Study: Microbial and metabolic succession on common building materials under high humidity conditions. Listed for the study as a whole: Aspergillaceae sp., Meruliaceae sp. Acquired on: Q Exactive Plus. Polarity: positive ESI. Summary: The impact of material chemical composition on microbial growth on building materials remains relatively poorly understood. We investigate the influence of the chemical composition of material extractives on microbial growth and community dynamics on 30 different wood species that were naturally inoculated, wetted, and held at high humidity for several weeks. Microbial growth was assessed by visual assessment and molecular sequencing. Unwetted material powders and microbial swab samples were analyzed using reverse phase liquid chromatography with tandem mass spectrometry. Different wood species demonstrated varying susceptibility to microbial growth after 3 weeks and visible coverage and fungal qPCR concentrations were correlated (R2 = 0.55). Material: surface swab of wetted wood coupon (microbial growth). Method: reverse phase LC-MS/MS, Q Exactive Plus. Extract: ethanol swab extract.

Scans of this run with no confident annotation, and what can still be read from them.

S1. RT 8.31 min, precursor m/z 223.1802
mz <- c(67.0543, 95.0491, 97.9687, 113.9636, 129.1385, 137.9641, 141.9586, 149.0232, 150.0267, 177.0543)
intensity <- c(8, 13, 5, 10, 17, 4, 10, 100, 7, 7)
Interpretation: Ion formula probably C13H23N2O+. The call may need more than this one scan. Much of the strong signal is not assigned to this ion.

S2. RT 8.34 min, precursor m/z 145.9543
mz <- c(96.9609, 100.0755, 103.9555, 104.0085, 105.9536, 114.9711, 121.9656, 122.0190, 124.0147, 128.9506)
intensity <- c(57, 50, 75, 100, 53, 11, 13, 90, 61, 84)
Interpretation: Likely inorganic or metal-containing ion. (p = 0.80)

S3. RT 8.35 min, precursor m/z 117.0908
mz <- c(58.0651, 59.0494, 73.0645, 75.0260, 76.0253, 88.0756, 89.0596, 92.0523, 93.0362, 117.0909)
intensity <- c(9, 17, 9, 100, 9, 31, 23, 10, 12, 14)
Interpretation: The ion is C6H13O2+. May be an in-source fragment. Much of the strong signal is not assigned to this ion.

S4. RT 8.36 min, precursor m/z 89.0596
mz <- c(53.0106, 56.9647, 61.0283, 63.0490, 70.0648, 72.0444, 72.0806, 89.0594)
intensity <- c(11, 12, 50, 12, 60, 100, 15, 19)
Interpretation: Mass differences fit C2H4 to 61.0283. Small ions: 61.0283 C2H5O2+. No confident formula. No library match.

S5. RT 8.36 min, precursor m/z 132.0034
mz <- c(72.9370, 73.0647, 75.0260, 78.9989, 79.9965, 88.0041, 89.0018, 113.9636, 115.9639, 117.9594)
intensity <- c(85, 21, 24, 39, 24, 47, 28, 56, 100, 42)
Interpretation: No confident formula. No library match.

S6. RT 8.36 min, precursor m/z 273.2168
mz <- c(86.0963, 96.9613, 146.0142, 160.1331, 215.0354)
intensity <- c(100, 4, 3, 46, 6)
ion <- c("C5H12N+", NA, NA, "C8H18NO2+", NA)
Interpretation: Likely formula C14H28N2O3 ([M+H]+, ion C14H29N2O3+). (p = 0.85).
Candidates for C14H28N2O3 [M+H]+, with the chance of each: CC(C)CC(CNC(=O)C(N)CC(C)C)CC(=O)O (0.14) | other (0.86)

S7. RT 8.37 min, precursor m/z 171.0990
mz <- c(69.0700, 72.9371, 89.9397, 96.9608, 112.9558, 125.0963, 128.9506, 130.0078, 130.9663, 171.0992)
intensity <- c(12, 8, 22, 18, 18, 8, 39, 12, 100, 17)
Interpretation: The ion is C7H16NaO3+. This ion alone may not settle the call. Much of the strong signal is not assigned to this ion.

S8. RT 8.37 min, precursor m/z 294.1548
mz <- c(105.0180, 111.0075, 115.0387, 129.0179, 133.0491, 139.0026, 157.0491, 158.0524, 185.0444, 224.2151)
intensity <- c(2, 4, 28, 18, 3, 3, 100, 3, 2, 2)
ion <- c(NA, NA, "C5H7O3+", "C5H5O4+", NA, NA, "C7H9O4+", NA, NA, NA)
Interpretation: Likely Triethyl citrate, CCOC(=O)CC(O)(CC(=O)OCC)C(=O)OCC (C12H20O7, [M+NH4]+). (p = 0.88).
Candidates for C12H20O7 [M+NH4]+, with the chance of each: Triethyl citrate, CCOC(=O)CC(O)(CC(=O)OCC)C(=O)OCC (0.88) | other (0.12)

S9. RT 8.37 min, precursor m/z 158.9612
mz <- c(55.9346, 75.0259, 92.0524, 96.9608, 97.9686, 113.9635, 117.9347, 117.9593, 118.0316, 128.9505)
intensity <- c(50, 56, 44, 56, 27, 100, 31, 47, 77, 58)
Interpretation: Likely inorganic or metal-containing ion. (p = 0.80)

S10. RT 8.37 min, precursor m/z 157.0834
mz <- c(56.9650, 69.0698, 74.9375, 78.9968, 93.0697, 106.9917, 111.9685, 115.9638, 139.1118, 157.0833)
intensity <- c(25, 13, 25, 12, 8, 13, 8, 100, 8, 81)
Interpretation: The ion is C6H14NaO3+. This ion alone may not settle the call. Much of the strong signal is not assigned to this ion.

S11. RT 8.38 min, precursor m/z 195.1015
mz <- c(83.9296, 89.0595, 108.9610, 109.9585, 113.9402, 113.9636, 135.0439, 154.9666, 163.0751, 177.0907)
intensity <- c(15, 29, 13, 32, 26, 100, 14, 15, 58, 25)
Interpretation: Likely formula C11H14O3 ([M+H]+, ion C11H15O3+). Much of the strong signal is not assigned to this ion.

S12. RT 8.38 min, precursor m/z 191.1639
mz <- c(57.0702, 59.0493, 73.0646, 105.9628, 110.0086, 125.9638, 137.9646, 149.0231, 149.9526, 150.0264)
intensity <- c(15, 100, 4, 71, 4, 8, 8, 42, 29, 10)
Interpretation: Likely formula C10H22O3 ([M+H]+, ion C10H23O3+). Much of the strong signal is not assigned to this ion.

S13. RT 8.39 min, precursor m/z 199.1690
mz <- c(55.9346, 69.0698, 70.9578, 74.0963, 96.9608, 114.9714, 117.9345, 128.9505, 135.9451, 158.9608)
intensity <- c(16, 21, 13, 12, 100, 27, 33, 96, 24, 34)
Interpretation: Ion formula probably C12H23O2+. Much of the strong signal is not assigned to this ion.

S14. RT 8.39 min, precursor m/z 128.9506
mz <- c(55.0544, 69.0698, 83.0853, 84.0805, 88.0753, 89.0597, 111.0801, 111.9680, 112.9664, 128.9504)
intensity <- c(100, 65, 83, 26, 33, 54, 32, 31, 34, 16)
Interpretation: No confident formula. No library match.

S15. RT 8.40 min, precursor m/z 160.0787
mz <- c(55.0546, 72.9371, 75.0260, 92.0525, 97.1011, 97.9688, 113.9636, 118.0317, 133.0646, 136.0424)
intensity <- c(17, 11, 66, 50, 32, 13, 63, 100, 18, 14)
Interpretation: Mass differences fit C3H6 to 118.0317. Small ions: 97.1011 C7H13+, 55.0546 C4H7+. No confident formula. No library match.

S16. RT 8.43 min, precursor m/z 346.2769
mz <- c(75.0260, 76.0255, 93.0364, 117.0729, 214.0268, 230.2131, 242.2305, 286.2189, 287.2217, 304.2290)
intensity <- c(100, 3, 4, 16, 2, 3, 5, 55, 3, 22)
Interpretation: Mass differences fit C3H6 to 304.2290. Candidate ion formulas, none certain: C19H40NO2S+ (76% of fragment height). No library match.

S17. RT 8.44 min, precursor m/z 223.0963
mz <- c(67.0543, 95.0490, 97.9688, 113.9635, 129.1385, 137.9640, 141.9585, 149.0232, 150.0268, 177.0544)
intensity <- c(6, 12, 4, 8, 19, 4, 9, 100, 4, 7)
ion <- c("C5H7+", "C6H7O+", NA, NA, NA, NA, NA, "C8H5O3+ (loss of C4H10O)", NA, "C10H9O3+ (loss of C2H6O)")
Interpretation: Likely Diethyl phthalate, CCOC(=O)c1ccccc1C(=O)OCC (C12H14O4, [M+H]+). (p = 0.78).
Candidates for C12H14O4 [M+H]+, with the chance of each: Diethyl phthalate, CCOC(=O)c1ccccc1C(=O)OCC (0.78) | other (0.22)

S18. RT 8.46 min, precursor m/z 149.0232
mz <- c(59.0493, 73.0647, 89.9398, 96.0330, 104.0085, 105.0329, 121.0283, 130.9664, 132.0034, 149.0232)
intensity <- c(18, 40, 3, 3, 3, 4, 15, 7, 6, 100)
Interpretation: Ion formula probably C8H5O3+. May be an in-source fragment.

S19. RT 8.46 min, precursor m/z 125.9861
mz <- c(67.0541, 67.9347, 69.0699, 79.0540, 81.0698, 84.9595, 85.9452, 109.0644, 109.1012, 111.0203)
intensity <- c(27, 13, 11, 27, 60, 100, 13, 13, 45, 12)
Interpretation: No confident formula. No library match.

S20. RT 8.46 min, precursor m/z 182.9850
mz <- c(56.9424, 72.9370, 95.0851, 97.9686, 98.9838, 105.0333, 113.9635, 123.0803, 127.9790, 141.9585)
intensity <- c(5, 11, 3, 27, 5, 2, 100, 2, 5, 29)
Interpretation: Likely inorganic or metal-containing ion. (p = 0.80)

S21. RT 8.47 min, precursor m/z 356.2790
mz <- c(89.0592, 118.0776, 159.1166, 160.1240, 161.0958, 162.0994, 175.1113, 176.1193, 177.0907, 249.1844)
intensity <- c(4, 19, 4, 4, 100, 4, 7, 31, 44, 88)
ion <- c(NA, "C9H10+•", NA, NA, "C11H13O+", NA, "C12H15O+", "C12H16O+•", "C11H13O2+", NA)
Interpretation: Tentatively 1,4-bis(2-tert-butylperoxypropan-2-yl)benzene, CC(C)(C)OOC(C)(C)c1ccc(C(C)(C)OOC(C)(C)C)cc1 (C20H34O4, [M+NH4]+). (p = 0.57).
Candidates for C20H34O4 [M+NH4]+, with the chance of each: 1,4-bis(2-tert-butylperoxypropan-2-yl)benzene, CC(C)(C)OOC(C)(C)c1ccc(C(C)(C)OOC(C)(C)C)cc1 (0.57) | other (0.43)

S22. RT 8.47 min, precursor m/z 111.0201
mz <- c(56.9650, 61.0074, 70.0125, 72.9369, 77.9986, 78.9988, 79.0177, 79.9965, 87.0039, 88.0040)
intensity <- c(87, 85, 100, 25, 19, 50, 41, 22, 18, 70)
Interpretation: No confident formula. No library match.

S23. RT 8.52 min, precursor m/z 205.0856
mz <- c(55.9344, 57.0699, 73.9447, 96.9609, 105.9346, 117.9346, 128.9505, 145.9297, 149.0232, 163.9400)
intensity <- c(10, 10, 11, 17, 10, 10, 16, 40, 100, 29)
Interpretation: Tentatively Monobutyl phthalate, CCCCOC(=O)c1ccccc1C(=O)O (C12H14O4, [M+H-H2O]+). Much of the strong signal is not assigned to this ion.

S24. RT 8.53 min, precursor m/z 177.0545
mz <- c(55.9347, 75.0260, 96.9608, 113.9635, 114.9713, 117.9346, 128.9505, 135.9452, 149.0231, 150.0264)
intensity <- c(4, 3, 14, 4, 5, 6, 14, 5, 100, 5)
ion <- c(NA, NA, NA, NA, NA, NA, NA, NA, "C8H5O3+ (loss of C2H4)", NA)
Interpretation: Tentatively Monoethyl phthalate, CCOC(=O)c1ccccc1C(=O)O (C10H10O4, [M+H-H2O]+). (p = 0.52).
Candidates for C10H10O4 [M+H-H2O]+, with the chance of each: Monoethyl phthalate, CCOC(=O)c1ccccc1C(=O)O (0.52) | other (0.48)

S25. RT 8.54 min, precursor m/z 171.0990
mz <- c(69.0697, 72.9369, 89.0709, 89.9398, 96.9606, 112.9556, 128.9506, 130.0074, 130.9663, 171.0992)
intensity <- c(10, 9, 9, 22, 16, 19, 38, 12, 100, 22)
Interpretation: The ion is C7H16NaO3+. This ion alone may not settle the call. Much of the strong signal is not assigned to this ion.

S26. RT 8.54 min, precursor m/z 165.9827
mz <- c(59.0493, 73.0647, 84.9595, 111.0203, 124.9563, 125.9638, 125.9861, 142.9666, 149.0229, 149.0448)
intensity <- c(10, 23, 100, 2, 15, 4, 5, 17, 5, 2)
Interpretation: Likely inorganic or metal-containing ion. (p = 0.80)

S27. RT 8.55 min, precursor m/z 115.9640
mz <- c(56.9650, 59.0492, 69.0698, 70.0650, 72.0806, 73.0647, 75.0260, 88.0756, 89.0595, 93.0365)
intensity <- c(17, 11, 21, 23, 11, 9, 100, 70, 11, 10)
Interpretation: No confident formula. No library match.

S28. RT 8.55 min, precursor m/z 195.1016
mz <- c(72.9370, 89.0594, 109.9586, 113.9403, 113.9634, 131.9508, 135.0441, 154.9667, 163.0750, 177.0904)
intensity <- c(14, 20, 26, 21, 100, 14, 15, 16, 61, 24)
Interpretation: Likely formula C11H14O3 ([M+H]+, ion C11H15O3+). Much of the strong signal is not assigned to this ion.

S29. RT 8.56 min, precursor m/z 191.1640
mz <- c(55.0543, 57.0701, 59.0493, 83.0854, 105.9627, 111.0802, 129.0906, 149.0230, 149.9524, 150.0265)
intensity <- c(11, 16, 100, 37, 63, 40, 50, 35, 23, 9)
ion <- c("C4H7+", "C4H9+", "C3H7O+", "C6H11+", NA, "C7H11O+ (loss of C3H12O2)", "C7H13O2+ (loss of C3H10O)", NA, NA, NA)
Interpretation: Likely formula C10H22O3 ([M+H]+, ion C10H23O3+). (p = 0.88).
Candidates for C10H22O3 [M+H]+, with the chance of each: 1-(1-butoxypropan-2-yloxy)propan-2-ol, CCCCOCC(C)OCC(C)O (0.20) | 2-(2-butoxypropoxy)propan-1-ol, CCCCOC(C)COC(C)CO (0.04) | other (0.76)

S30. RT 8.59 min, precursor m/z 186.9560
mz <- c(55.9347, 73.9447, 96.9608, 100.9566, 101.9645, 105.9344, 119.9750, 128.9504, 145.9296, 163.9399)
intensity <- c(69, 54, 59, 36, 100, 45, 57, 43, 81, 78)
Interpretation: Likely inorganic or metal-containing ion. (p = 0.80)
